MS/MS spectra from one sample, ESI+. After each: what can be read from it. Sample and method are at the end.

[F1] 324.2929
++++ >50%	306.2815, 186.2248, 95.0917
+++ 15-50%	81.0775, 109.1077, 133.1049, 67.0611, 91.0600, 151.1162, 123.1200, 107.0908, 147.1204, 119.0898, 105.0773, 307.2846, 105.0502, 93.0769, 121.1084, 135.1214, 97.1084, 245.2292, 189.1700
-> Likely the lipid NAE 18:2 (C20H37NO2, [M+H]+). Much of the strong signal is not assigned to this ion. Elutes at 7.4 min.

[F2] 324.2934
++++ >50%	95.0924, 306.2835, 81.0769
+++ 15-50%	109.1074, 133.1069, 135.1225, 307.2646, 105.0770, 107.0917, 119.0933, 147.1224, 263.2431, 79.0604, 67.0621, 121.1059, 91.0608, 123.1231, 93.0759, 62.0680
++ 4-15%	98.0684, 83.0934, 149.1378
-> Best ion formula, uncertain: C20H38NO2+. This scan alone may not settle the call. Much of the strong signal is not assigned to this ion. Elutes at 7.3 min.

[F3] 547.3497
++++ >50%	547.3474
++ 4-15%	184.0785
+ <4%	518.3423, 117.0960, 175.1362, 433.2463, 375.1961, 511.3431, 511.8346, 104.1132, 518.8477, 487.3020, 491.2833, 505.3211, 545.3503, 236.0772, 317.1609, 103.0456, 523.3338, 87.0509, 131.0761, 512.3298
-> No formula scored well. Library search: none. Elutes at 7.4 min.

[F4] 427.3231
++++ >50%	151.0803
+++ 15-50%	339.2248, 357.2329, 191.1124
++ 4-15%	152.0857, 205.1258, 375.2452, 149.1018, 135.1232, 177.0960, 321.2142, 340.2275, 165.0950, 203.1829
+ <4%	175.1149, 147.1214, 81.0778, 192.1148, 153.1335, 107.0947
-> Best ion formula, uncertain: C28H43O3+. Much of the strong signal is not assigned to this ion. Elutes at 7.2 min.

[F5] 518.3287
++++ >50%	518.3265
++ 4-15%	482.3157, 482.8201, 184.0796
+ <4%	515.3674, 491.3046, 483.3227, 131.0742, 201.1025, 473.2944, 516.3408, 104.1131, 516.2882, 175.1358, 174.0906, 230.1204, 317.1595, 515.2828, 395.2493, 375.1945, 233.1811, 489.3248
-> Best ion formula, uncertain: C26H49NO7P+. This scan alone may not settle the call. Elutes at 7.1 min.

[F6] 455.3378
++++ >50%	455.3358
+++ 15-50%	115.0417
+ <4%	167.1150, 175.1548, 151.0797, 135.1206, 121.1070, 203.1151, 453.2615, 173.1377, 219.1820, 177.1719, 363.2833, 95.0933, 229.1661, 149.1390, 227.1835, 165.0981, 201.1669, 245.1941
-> Best ion formula, uncertain: C24H48NaO6+. This scan alone may not settle the call. Elutes at 7.3 min.

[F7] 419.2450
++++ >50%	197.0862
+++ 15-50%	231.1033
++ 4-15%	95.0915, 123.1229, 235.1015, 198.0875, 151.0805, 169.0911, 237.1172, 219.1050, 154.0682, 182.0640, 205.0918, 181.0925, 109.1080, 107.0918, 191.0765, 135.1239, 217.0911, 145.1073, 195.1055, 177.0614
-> Best ion formula, uncertain: C24H35O6+. This scan alone may not settle the call. Much of the strong signal is not assigned to this ion. Elutes at 7.0 min.

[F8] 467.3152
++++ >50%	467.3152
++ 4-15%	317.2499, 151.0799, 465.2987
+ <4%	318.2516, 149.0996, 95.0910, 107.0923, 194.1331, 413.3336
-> Best ion formula, uncertain: C28H44NaO4+. This scan alone may not settle the call. Elutes at 7.3 min.

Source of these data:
Organism or sample type: Mus musculus
Mass spectrometer: impact
Infection phase: post
Method: LC-MS C18 positive ESI, maXis Impact
Extract: 50% methanol
Latitude and longitude as deposited: 32.84 N, 117.26 W
Treatment: Trypanosoma cruzi infection (CL+Luc)
Health: Chagas disease (infected)
Time: day 7 post-infection
Material: feces
Tags: Chagas, fecal, Trypanosoma cruzi
